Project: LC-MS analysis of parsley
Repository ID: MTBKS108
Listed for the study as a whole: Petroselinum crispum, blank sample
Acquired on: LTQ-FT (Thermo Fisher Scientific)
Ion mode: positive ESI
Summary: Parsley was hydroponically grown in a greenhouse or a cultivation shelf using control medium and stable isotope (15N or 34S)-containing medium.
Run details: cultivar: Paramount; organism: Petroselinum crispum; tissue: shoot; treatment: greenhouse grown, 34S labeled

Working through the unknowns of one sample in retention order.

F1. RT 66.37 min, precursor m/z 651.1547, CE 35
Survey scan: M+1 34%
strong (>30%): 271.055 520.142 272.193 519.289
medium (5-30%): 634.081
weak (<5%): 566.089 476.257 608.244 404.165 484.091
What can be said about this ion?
Ion formula C29H31O17+; adduct and structure open. A better scan would help confirm this.

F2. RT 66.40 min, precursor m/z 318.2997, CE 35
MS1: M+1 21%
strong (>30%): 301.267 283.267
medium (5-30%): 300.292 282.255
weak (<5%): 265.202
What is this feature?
Ion formula C18H40NO3+; adduct and structure open. Some main peaks are unassigned, so the spectrum may be mixed.

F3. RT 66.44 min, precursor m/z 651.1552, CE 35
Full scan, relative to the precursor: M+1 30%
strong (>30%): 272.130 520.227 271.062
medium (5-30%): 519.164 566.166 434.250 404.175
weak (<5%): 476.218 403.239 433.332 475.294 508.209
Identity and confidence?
Ion formula C29H31O17+; adduct and structure open. A better scan would help confirm this. Some main peaks are unassigned, so the spectrum may be mixed.

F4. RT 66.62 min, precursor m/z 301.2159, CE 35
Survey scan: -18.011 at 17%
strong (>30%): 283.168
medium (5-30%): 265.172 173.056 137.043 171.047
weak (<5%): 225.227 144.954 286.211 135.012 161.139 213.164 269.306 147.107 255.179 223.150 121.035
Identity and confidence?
Tentative composition C20H29O2+. A better scan would help confirm this. Some main peaks are unassigned, so the spectrum may be mixed.

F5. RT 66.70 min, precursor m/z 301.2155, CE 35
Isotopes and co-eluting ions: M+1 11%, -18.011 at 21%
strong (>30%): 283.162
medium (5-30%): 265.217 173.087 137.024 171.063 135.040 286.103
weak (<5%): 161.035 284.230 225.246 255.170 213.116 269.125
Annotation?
Tentative composition C20H29O2+. A better scan would help confirm this. Some main peaks are unassigned, so the spectrum may be mixed.

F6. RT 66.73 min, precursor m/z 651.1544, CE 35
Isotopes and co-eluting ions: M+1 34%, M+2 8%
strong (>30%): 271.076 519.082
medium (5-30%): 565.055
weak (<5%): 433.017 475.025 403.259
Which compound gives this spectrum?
Ion formula C29H31O17+; adduct and structure open. A better scan would help confirm this. Estimated probability 0.98.
Peak formulas, by exact mass: m/z 271.076 C19H11O2+

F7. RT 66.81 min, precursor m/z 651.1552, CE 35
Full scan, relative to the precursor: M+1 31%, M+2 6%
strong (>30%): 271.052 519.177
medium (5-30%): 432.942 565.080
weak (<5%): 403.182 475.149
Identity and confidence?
Ion formula C29H31O17+; adduct and structure open. A better scan would help confirm this.

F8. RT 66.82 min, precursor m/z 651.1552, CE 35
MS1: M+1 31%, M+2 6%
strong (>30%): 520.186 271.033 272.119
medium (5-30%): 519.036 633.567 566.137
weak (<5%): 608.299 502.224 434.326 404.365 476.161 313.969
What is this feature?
Ion formula C29H31O17+; adduct and structure open. A better scan would help confirm this. Some main peaks are unassigned, so the spectrum may be mixed.

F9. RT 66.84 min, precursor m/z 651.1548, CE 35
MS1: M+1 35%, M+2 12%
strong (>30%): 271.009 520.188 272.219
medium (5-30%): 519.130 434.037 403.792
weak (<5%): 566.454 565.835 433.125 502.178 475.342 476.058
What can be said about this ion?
Ion formula C29H31O17+; adduct and structure open. A better scan would help confirm this. Some main peaks are unassigned, so the spectrum may be mixed.

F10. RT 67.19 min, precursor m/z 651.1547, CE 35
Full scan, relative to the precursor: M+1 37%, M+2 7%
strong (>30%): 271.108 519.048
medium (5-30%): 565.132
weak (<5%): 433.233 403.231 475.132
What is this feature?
Ion formula C29H31O17+; adduct and structure open. A better scan would help confirm this. Some main peaks are unassigned, so the spectrum may be mixed.

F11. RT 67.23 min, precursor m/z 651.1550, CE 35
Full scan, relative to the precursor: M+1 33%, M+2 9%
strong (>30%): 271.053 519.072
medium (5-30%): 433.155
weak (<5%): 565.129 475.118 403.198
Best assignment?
Ion formula C29H31O17+; adduct and structure open. A better scan would help confirm this.

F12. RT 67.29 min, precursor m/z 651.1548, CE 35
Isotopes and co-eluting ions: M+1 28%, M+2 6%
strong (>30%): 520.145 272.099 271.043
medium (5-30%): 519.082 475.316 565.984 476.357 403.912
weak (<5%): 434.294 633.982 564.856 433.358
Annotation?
Ion formula C29H31O17+; adduct and structure open. A better scan would help confirm this.

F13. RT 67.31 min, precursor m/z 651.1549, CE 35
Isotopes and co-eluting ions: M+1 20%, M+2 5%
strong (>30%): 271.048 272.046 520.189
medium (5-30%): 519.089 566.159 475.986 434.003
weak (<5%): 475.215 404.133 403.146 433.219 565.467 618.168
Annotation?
Ion formula C29H31O17+; adduct and structure open. A better scan would help confirm this. Some main peaks are unassigned, so the spectrum may be mixed.

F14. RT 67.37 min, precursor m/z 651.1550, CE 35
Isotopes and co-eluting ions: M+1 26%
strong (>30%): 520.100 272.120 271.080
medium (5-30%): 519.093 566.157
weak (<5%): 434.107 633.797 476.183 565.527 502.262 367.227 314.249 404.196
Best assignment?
Ion formula C29H31O17+; adduct and structure open. A better scan would help confirm this. Estimated probability 0.98.
Peak formulas, by exact mass: m/z 271.080 C12H15O7+; m/z 272.120 C20H16O+•; m/z 519.093 C27H19O11+ loss of C2H12O6; m/z 520.100 C27H20O11+•

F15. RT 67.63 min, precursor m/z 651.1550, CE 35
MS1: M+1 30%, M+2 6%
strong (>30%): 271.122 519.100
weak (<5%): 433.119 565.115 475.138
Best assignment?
Ion formula C29H31O17+; adduct and structure open. A better scan would help confirm this. Some main peaks are unassigned, so the spectrum may be mixed.

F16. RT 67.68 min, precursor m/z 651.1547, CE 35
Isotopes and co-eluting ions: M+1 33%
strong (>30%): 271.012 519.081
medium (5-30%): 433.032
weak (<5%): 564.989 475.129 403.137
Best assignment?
Ion formula C29H31O17+; adduct and structure open. A better scan would help confirm this.

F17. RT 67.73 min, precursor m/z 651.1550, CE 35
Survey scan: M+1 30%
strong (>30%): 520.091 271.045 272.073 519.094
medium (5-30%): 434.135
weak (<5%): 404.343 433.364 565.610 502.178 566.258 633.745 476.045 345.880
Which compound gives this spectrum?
Ion formula C29H31O17+; adduct and structure open. A better scan would help confirm this. Estimated probability 0.98.
Peak formulas, by exact mass: m/z 271.045 C11H11O8+; m/z 434.135 C25H22O7+•; m/z 519.094 C27H19O11+ loss of C2H12O6

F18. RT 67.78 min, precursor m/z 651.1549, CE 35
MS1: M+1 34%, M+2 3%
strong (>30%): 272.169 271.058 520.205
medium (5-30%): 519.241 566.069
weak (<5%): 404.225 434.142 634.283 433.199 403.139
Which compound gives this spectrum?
Ion formula C29H31O17+; adduct and structure open. A better scan would help confirm this. Some main peaks are unassigned, so the spectrum may be mixed.

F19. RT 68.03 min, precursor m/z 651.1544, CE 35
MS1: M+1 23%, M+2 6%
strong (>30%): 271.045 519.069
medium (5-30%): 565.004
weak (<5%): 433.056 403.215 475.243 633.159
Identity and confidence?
Ion formula C29H31O17+; adduct and structure open. A better scan would help confirm this. Estimated probability 0.98.
Peak formulas, by exact mass: m/z 271.045 C11H11O8+

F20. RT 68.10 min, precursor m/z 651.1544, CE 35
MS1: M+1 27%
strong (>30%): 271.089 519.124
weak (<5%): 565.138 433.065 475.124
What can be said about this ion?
Ion formula C29H31O17+; adduct and structure open. A better scan would help confirm this. Some main peaks are unassigned, so the spectrum may be mixed.

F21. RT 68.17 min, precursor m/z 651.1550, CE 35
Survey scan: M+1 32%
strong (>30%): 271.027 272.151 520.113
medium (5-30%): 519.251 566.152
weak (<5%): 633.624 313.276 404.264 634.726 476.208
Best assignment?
Ion formula C29H31O17+; adduct and structure open. A better scan would help confirm this. Some main peaks are unassigned, so the spectrum may be mixed.

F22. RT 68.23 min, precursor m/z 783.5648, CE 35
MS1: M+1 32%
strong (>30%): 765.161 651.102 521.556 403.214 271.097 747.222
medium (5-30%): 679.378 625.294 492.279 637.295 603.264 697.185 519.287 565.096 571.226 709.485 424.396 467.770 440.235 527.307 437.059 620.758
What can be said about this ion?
Tentative composition C43H80N2O8P+. Some main peaks are unassigned, so the spectrum may be mixed.
